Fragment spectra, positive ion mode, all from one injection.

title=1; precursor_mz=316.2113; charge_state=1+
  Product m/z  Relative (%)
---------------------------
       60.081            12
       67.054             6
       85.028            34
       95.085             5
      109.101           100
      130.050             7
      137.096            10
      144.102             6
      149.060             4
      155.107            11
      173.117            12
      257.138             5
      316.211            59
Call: A weak lead: CAR 9:1;O, C16H29NO5, [M+H]+. Confidence 0.68. Retention time: 2.6 min.
Assigned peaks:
- m/z 60.081 C3H10N+
- m/z 67.054 C5H7+
- m/z 85.028 C4H5O2+
- m/z 95.085 C7H11+
- m/z 109.101 C8H13+
- m/z 130.050 C5H8NO3+
- m/z 137.096 C9H13O+
- m/z 144.102 C7H14NO2+
- m/z 149.060 C9H9O2+
- m/z 155.107 C9H15O2+
- m/z 173.117 C9H17O3+
- m/z 257.138 C13H21O5+
- m/z 316.211 C16H30NO5+ (precursor)

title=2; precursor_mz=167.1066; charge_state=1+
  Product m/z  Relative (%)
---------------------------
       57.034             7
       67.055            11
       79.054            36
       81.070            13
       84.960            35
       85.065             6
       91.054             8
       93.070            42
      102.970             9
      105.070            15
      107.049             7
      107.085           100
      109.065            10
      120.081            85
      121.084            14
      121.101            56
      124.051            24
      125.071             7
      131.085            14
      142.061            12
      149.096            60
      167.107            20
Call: Precursor loses H2O to 149.096, 2 H2O to 131.085, CH2O2 to 121.101, C2H4O2 to 107.085. Fragments with one fitting formula: 149.096 C10H13O+, 125.071 C6H9N2O+, 124.051 C5H6N3O+, 121.101 C9H13+, 120.081 C8H10N+, 109.065 C7H9O+, 107.085 C8H11+, 107.049 C7H7O+, 105.070 C8H9+, 93.070 C7H9+, 91.054 C7H7+, 85.065 C5H9O+, 81.070 C6H9+, 79.054 C6H7+, 67.055 C5H7+, 57.034 C3H5O+. No confident formula. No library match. Retention time: 2.6 min.

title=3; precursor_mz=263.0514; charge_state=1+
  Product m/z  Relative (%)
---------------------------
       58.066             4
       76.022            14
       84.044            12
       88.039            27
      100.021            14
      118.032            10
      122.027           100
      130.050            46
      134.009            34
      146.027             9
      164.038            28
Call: [M+H]+ of C9H14N2O3S2, probably N-Acetyl-S-(N-allylthiocarbamoyl)-cysteine, C=CCNC(=S)SCC(NC(C)=O)C(=O)O. Likely class: Carboxylic acids and derivatives. Confidence 0.74. Retention time: 2.7 min.
Assigned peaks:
- m/z 58.066 C3H8N+
- m/z 76.022 C2H6NS+
- m/z 84.044 C4H6NO+
- m/z 88.039 C3H6NO2+
- m/z 100.021 C4H6NS+
- m/z 118.032 C4H8NOS+
- m/z 122.027 C3H8NO2S+
- m/z 130.050 C5H8NO3+
- m/z 134.009 C4H8NS2+
- m/z 146.027 C5H8NO2S+
- m/z 164.038 C5H10NO3S+
Ranked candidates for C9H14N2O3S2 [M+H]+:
- 74% N-Acetyl-S-(N-allylthiocarbamoyl)-cysteine, C=CCNC(=S)SCC(NC(C)=O)C(=O)O
- 26% other

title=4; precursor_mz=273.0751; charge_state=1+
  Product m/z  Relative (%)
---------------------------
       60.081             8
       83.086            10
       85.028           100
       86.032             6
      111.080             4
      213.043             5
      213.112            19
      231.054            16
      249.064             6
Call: Ion formula probably C10H16NaO7+. What was isolated is the M+2 isotope of that ion. Confidence 0.63. Retention time: 2.6 min.

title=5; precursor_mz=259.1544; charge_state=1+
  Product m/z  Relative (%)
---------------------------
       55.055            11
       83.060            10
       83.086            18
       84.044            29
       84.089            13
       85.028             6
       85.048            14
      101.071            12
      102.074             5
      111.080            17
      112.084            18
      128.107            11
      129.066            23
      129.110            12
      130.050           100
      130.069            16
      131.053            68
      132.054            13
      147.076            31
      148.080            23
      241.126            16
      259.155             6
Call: Fragments with one fitting formula: 128.107 C7H14NO+, 111.080 C7H11O+, 101.071 C4H9N2O+, 85.028 C4H5O2+, 84.044 C4H6NO+, 83.086 C6H11+, 83.060 C4H7N2+, 55.055 C4H7+. No confident formula. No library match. Retention time: 2.6 min.

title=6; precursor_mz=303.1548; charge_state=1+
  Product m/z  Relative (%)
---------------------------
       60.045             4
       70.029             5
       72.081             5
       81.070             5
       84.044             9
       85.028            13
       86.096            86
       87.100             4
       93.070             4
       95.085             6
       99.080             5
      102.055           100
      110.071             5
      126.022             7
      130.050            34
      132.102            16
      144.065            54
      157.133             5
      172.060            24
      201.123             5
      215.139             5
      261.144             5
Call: C13H23N2O6+; most likely C13H22N2O6 as [M+H]+. No structure assigned. Likely class: Carboxylic acids and derivatives. Confidence 0.88. Retention time: 2.7 min.
Assigned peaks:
- m/z 60.045 C2H6NO+
- m/z 70.029 C3H4NO+
- m/z 72.081 C4H10N+
- m/z 81.070 C6H9+
- m/z 84.044 C4H6NO+
- m/z 85.028 C4H5O2+
- m/z 86.096 C5H12N+
- m/z 93.070 C7H9+
- m/z 95.085 C7H11+
- m/z 99.080 C6H11O+
- m/z 102.055 C4H8NO2+
- m/z 130.050 C5H8NO3+
- m/z 132.102 C6H14NO2+
- m/z 144.065 C6H10NO3+
- m/z 157.133 C8H17N2O+
- m/z 172.060 C7H10NO4+
- m/z 201.123 C9H17N2O3+
- m/z 215.139 C10H19N2O3+
- m/z 261.144 C11H21N2O5+

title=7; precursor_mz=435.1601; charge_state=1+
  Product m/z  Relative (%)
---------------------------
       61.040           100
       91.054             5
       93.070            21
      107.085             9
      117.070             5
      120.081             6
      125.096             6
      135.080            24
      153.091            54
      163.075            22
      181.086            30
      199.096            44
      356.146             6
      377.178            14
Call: Tentative formulas, best first: C17H27N2O11+ (score 0.87, explains 92%). Top candidate: [M+H]+ of C17H26N2O11. If C17H27N2O11+: fragments: 199.096 C10H15O4+, 181.086 C10H13O3+, 163.075 C10H11O2+, 153.091 C9H13O2+, 135.080 C9H11O+, 125.096 C8H13O+, 120.081 C8H10N+, 117.070 C9H9+, 107.085 C8H11+, 93.070 C7H9+, 91.054 C7H7+. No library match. Retention time: 2.6 min.

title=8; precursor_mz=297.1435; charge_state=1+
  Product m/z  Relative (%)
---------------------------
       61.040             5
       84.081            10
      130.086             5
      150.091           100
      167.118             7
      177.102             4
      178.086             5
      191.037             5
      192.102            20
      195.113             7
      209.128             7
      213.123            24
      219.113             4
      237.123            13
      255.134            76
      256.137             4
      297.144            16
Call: Ion formula probably C14H21N2O5+. Confidence 0.51. Retention time: 2.6 min.
Assigned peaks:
- m/z 84.081 C5H10N+
- m/z 130.086 C6H12NO2+
- m/z 150.091 C9H12NO+
- m/z 167.118 C9H15N2O+
- m/z 177.102 C10H13N2O+
- m/z 178.086 C10H12NO2+
- m/z 192.102 C11H14NO2+
- m/z 195.113 C10H15N2O2+
- m/z 209.128 C11H17N2O2+
- m/z 213.123 C10H17N2O3+
- m/z 219.113 C12H15N2O2+
- m/z 237.123 C12H17N2O3+
- m/z 255.134 C12H19N2O4+
- m/z 297.144 C14H21N2O5+ (precursor)

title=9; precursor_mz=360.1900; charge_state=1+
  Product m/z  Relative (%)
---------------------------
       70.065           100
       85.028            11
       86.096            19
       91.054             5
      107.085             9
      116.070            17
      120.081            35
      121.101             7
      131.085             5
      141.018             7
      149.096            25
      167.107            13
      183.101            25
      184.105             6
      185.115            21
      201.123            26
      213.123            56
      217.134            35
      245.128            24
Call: [M+H]+ of C19H25N3O4; probably Phe-Pro-Pro, NC(Cc1ccccc1)C(=O)N1CCCC1C(=O)N1CCCC1C(=O)O or a near isomer. Likely class: Polypeptides. Confidence 0.75. Retention time: 2.7 min.
Assigned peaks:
- m/z 70.065 C4H8N+
- m/z 85.028 C4H5O2+
- m/z 86.096 C5H12N+
- m/z 91.054 C7H7+
- m/z 107.085 C8H11+
- m/z 116.070 C5H10NO2+
- m/z 120.081 C8H10N+
- m/z 121.101 C9H13+
- m/z 131.085 C10H11+
- m/z 141.018 C6H5O4+
- m/z 149.096 C10H13O+
- m/z 167.107 C10H15O2+
- m/z 183.101 C10H15O3+
- m/z 201.123 C9H17N2O3+
- m/z 213.123 C10H17N2O3+
- m/z 217.134 C13H17N2O+
- m/z 245.128 C14H17N2O2+
Ranked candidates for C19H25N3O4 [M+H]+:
- 75% Phe-Pro-Pro, NC(Cc1ccccc1)C(=O)N1CCCC1C(=O)N1CCCC1C(=O)O
- 25% other

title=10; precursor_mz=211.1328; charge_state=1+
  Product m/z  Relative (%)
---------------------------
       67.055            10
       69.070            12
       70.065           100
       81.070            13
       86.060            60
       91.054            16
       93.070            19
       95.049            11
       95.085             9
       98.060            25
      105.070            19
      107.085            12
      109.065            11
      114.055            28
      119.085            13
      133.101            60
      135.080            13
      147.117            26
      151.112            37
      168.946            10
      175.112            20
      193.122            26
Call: Precursor loses H2O to 193.122, 2 H2O to 175.112, C2H4O2 to 151.112, CH2O2 + H2O to 147.117. Fragments with one fitting formula: 151.112 C10H15O+, 147.117 C11H15+, 135.080 C9H11O+, 133.101 C10H13+, 119.085 C9H11+, 109.065 C7H9O+, 107.085 C8H11+, 105.070 C8H9+, 95.085 C7H11+, 95.049 C6H7O+, 93.070 C7H9+, 91.054 C7H7+, 81.070 C6H9+, 69.070 C5H9+, 67.055 C5H7+. No confident formula. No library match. Retention time: 2.7 min.

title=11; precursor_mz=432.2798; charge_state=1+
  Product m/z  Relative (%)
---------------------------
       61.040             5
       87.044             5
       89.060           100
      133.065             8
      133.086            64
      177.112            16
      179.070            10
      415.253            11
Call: [M+NH4]+ of C18H38O10, probably Nonaethylene glycol, OCCOCCOCCOCCOCCOCCOCCOCCOCCO. Likely class: Organooxygen compounds. Confidence 0.86. Retention time: 2.6 min.
Assigned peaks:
- m/z 87.044 C4H7O2+
- m/z 89.060 C4H9O2+
- m/z 133.065 C9H9O+
- m/z 133.086 C6H13O3+
- m/z 177.112 C8H17O4+
- m/z 179.070 C10H11O3+
- m/z 415.253 C18H39O10+
Ranked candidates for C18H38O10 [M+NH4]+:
- 86% Nonaethylene glycol, OCCOCCOCCOCCOCCOCCOCCOCCOCCO
- 14% other

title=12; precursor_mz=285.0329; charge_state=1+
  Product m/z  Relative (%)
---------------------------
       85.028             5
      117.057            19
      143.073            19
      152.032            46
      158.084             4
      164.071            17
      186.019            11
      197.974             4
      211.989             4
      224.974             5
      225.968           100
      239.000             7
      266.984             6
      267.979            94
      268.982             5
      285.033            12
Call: The ion is C9H14N2NaO3S2+. This ion alone may not settle the call. Some main peaks are unassigned, so the spectrum may be mixed. Retention time: 2.7 min.

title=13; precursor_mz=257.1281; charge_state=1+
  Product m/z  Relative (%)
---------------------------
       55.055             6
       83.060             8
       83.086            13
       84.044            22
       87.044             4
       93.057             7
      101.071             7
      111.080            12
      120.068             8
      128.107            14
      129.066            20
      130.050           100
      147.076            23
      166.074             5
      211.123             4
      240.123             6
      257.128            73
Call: Ion formula probably C15H17N2O2+. Retention time: 2.7 min.

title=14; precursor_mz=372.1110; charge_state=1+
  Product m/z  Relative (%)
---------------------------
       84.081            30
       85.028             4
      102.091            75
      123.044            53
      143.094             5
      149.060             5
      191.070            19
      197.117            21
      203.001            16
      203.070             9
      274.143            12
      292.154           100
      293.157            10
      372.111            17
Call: C16H22NO7S+; most likely C16H21NO7S as [M+H]+. No structure assigned. Confidence 0.76. Retention time: 2.7 min.
Assigned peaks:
- m/z 84.081 C5H10N+
- m/z 85.028 C4H5O2+
- m/z 102.091 C5H12NO+
- m/z 123.044 C7H7O2+
- m/z 149.060 C9H9O2+
- m/z 191.070 C11H11O3+
- m/z 197.117 C11H17O3+
- m/z 203.001 C7H7O5S+
- m/z 203.070 C12H11O3+
- m/z 274.143 C16H20NO3+
- m/z 292.154 C16H22NO4+
- m/z 372.111 C16H22NO7S+ (precursor)
Ranked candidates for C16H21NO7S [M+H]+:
- 40% O=C(CCC=Cc1ccc(O)c(OS(=O)(=O)O)c1)N1CCC(O)CC1
- 60% other

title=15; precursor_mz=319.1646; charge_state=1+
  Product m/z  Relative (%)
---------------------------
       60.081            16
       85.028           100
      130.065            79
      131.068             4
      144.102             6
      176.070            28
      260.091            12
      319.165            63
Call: Tentatively C[N+](C)(C)CC(CC(=O)[O-])OC(=O)Cc1c[nH]c2ccccc12 (C17H22N2O4, [M+H]+). Likely class: Indoles and derivatives. Confidence 0.63. Retention time: 2.6 min.
Assigned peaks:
- m/z 60.081 C3H10N+
- m/z 85.028 C4H5O2+
- m/z 130.065 C9H8N+
- m/z 144.102 C7H14NO2+
- m/z 176.070 C10H10NO2+
- m/z 260.091 C14H14NO4+
- m/z 319.165 C17H23N2O4+ (precursor)
Ranked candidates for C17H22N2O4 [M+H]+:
- 63% C[N+](C)(C)CC(CC(=O)[O-])OC(=O)Cc1c[nH]c2ccccc12
- 37% other

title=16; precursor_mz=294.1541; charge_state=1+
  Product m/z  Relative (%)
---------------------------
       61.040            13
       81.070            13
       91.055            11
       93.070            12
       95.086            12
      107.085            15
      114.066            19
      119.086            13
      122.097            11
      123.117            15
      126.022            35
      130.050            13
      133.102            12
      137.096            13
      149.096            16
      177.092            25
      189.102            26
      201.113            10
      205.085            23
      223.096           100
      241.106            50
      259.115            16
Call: Ion formula probably C12H24NO7+. Confidence 0.81. Retention time: 2.6 min.
Assigned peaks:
- m/z 81.070 C6H9+
- m/z 91.055 C7H7+
- m/z 93.070 C7H9+
- m/z 95.086 C7H11+
- m/z 107.085 C8H11+
- m/z 119.086 C9H11+
- m/z 122.097 C8H12N+
- m/z 123.117 C9H15+
- m/z 130.050 C5H8NO3+
- m/z 133.102 C10H13+
- m/z 137.096 C9H13O+
- m/z 149.096 C10H13O+
- m/z 177.092 C11H13O2+
- m/z 201.113 C10H17O4+
- m/z 205.085 C12H13O3+
- m/z 223.096 C12H15O4+
- m/z 241.106 C12H17O5+

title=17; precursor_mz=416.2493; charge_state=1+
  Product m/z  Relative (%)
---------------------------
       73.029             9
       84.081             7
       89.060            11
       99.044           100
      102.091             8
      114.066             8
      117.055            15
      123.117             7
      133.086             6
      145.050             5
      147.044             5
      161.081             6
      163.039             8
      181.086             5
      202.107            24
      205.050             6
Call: Tentative formulas, best first: C18H34N5O6+ (score 0.81, explains 100%). Top candidate: [M+H]+ of C18H33N5O6. If C18H34N5O6+: fragments: 205.050 C11H9O4+, 202.107 C9H16NO4+, 181.086 C10H13O3+, 163.039 C9H7O3+, 161.081 C7H13O4+, 147.044 C9H7O2+, 145.050 C6H9O4+, 133.086 C6H13O3+, 123.117 C9H15+, 117.055 C5H9O3+, 114.066 C4H8N3O+, 102.091 C5H12NO+, 99.044 C5H7O2+, 89.060 C4H9O2+, 84.081 C5H10N+, 73.029 C3H5O2+. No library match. Retention time: 2.6 min.

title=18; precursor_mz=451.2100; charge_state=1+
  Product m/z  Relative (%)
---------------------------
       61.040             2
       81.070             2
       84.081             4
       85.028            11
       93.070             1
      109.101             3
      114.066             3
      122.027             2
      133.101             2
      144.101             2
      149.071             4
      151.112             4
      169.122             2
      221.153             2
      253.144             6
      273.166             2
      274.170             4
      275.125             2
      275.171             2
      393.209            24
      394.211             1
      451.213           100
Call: Fragments with one fitting formula: 151.112 C10H15O+, 133.101 C10H13+, 114.066 C4H8N3O+, 109.101 C8H13+, 85.028 C4H5O2+, 84.081 C5H10N+, 81.070 C6H9+. No confident formula. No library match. Retention time: 2.6 min.

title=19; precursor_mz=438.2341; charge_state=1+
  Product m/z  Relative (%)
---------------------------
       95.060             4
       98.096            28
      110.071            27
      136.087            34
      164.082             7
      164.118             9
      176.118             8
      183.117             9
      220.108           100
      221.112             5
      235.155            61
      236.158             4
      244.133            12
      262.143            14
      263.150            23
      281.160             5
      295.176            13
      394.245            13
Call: Precursor loses CO2 to 394.245, C8H13NO5 to 235.155. Fragments with one fitting formula: 164.118 C9H14N3+, 136.087 C7H10N3+, 110.071 C5H8N3+, 98.096 C6H12N+. Tentative formulas, best first: C20H32N5O6+ (score 0.27, explains 97%). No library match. Retention time: 2.6 min.

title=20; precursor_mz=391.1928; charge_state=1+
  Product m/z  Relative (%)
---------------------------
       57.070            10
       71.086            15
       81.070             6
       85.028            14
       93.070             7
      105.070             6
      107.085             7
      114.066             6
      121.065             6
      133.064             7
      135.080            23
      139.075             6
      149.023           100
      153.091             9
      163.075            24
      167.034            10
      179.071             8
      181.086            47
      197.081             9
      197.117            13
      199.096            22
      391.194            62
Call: Ion formula probably C16H32NaO9+. This ion alone may not settle the call. Confidence 0.59. Retention time: 2.7 min.
Assigned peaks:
- m/z 57.070 C4H9+
- m/z 71.086 C5H11+
- m/z 81.070 C6H9+
- m/z 85.028 C4H5O2+
- m/z 93.070 C7H9+
- m/z 105.070 C8H9+
- m/z 107.085 C8H11+
- m/z 121.065 C8H9O+
- m/z 133.064 C9H9O+
- m/z 135.080 C9H11O+
- m/z 139.075 C8H11O2+
- m/z 149.023 C8H5O3+
- m/z 153.091 C9H13O2+
- m/z 163.075 C10H11O2+
- m/z 167.034 C8H7O4+
- m/z 179.071 C10H11O3+
- m/z 181.086 C10H13O3+
- m/z 197.081 C10H13O4+
- m/z 197.117 C11H17O3+
- m/z 199.096 C10H15O4+
- m/z 391.194 C16H32NaO9+ (precursor)

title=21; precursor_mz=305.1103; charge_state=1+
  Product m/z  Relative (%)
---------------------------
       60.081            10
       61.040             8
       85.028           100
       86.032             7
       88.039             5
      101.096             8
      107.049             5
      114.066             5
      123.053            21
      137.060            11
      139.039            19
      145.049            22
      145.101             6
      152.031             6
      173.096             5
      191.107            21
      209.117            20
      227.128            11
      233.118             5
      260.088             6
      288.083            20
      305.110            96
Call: C13H18N2NaO5+; most likely C13H18N2O5 as [M+Na]+. No structure assigned. Likely class: Carboxylic acids and derivatives. Confidence 0.76. Retention time: 2.6 min.
Assigned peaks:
- m/z 60.081 C3H10N+
- m/z 85.028 C4H5O2+
- m/z 88.039 C3H6NO2+
- m/z 101.096 C6H13O+
- m/z 107.049 C7H7O+
- m/z 123.053 C4H8N2NaO+
- m/z 137.060 C8H9O2+
- m/z 139.039 C7H7O3+
- m/z 145.049 C6H9O4+
- m/z 145.101 C11H13+
- m/z 152.031 C5H7NNaO3+
- m/z 173.096 C12H13O+
- m/z 191.107 C12H15O2+
- m/z 209.117 C12H17O3+
- m/z 260.088 C12H15NNaO4+
- m/z 288.083 C13H15NNaO5+
- m/z 305.110 C13H18N2NaO5+ (precursor)

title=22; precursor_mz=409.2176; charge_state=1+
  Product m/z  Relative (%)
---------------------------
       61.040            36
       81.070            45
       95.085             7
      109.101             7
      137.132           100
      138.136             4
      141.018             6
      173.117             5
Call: Ion formula probably C17H33N2O9+. This ion alone may not settle the call. Confidence 0.53. Retention time: 2.6 min.
Assigned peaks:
- m/z 81.070 C6H9+
- m/z 95.085 C7H11+
- m/z 109.101 C8H13+
- m/z 137.132 C10H17+
- m/z 141.018 C6H5O4+
- m/z 173.117 C9H17O3+

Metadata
Source: Homo sapiens
Acquired on: Q Exactive
Preparation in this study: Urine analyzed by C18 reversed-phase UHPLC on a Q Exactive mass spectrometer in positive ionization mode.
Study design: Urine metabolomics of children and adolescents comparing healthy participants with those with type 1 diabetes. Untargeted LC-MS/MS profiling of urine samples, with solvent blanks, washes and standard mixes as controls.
Run details: material: urine; clinical group: healthy; method: C18 RP-UHPLC positive mode, Q Exactive
Data set: SEED Grants - - Urine
Tags: GNPS, Urine, SEED Grants, Metabolomics
Repository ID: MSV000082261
